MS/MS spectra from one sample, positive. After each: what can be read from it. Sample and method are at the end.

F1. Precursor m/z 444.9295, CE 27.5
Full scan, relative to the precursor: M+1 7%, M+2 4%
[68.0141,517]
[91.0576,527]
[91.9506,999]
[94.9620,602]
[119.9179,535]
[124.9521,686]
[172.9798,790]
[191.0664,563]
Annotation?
Reads as inorganic or metal-containing ion. Elutes at 28.9 min.

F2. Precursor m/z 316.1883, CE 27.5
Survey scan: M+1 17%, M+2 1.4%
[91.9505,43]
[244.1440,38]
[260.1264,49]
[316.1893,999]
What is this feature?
Tentative composition C17H27NNaO3+. This scan alone may not settle the call. Elutes at 30.0 min.
Fragment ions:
- 260.1264 = C13H19NNaO3+
- 316.1893 = C17H27NNaO3+ (precursor)

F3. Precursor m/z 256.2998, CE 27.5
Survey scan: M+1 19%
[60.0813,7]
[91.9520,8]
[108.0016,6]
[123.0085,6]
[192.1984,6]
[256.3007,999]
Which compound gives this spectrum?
Ion formula C17H38N+; adduct and structure open. Elutes at 28.4 min.

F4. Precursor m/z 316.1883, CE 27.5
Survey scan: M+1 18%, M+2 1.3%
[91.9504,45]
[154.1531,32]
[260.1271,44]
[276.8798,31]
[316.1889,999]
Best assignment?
Tentative composition C17H27NNaO3+. This scan alone may not settle the call. Elutes at 29.3 min.

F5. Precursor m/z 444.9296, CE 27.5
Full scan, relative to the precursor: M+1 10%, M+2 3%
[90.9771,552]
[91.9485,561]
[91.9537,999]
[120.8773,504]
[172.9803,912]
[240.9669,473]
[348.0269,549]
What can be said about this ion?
Reads as inorganic or metal-containing ion. Elutes at 28.6 min.

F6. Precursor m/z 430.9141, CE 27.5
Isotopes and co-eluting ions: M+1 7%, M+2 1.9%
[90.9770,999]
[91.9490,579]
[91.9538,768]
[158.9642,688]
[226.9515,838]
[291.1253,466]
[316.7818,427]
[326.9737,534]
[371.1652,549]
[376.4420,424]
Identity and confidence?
Probably not a sample metabolite as such: salt cluster ion, C6O6F9Na4+. This scan alone may not settle the call. Elutes at 29.4 min.

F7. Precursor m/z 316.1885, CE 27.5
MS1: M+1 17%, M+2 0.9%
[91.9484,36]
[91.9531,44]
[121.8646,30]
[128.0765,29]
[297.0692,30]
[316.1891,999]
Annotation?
Tentative composition C17H27NNaO3+. This scan alone may not settle the call. Elutes at 28.5 min.

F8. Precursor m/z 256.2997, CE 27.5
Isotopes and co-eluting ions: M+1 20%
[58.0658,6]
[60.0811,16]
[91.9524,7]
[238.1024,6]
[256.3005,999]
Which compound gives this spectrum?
[M]+ of C17H38N; probably Trimethyltetradecylammonium, CCCCCCCCCCCCCC[N+](C)(C)C or a near isomer. Likely class: Organonitrogen compounds. Elutes at 30.2 min.
Fragment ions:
- 58.0658 = C3H8N+
- 60.0811 = C3H10N+
- 256.3005 = C17H38N+ (precursor)
Structure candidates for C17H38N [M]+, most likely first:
- Trimethyltetradecylammonium, CCCCCCCCCCCCCC[N+](C)(C)C (0.46)
- something else (0.54)

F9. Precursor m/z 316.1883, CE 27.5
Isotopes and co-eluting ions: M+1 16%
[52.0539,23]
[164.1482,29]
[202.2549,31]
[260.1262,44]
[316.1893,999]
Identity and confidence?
Tentative composition C17H27NNaO3+. Elutes at 30.3 min.

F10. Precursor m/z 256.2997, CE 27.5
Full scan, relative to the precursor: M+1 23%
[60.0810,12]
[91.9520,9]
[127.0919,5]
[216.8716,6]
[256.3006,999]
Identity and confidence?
Ion formula C17H38N+; adduct and structure open. Elutes at 29.9 min.

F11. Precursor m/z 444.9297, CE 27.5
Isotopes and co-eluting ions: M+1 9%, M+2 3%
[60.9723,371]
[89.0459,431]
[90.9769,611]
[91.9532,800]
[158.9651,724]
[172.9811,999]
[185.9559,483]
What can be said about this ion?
Reads as inorganic or metal-containing ion. Elutes at 29.3 min.

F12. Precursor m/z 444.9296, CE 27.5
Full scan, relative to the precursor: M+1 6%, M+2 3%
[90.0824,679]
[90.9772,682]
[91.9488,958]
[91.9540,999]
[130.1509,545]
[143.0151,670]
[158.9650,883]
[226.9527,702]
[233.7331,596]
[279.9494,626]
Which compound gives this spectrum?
Reads as inorganic or metal-containing ion. Elutes at 30.0 min.

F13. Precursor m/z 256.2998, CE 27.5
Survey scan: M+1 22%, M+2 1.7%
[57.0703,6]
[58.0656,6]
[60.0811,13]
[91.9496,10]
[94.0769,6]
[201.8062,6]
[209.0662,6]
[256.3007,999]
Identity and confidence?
[M]+ of C17H38N; probably Trimethyltetradecylammonium, CCCCCCCCCCCCCC[N+](C)(C)C or a near isomer. Elutes at 29.4 min.

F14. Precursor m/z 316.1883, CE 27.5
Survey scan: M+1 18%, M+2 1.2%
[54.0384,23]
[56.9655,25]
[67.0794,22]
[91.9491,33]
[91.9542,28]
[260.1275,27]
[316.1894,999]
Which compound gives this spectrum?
Tentative composition C17H27NNaO3+. This scan alone may not settle the call. Elutes at 29.6 min.

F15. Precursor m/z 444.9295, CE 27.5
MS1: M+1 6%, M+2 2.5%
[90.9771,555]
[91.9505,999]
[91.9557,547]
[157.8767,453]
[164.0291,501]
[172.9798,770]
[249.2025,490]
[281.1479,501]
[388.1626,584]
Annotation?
Reads as inorganic or metal-containing ion. This scan alone may not settle the call. Elutes at 30.5 min.

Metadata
Source: Mus musculus
Instrument: Thermo Q Exactive Orbitrap
Medium: high-fat diet
Material: blood plasma
Treatment: vehicle
Sample metadata: chromatography: Reversed phase; Thermo Acclaim C30 (150 x 2.1mm,3um); diet: HFD; sample source: Plasma
Title: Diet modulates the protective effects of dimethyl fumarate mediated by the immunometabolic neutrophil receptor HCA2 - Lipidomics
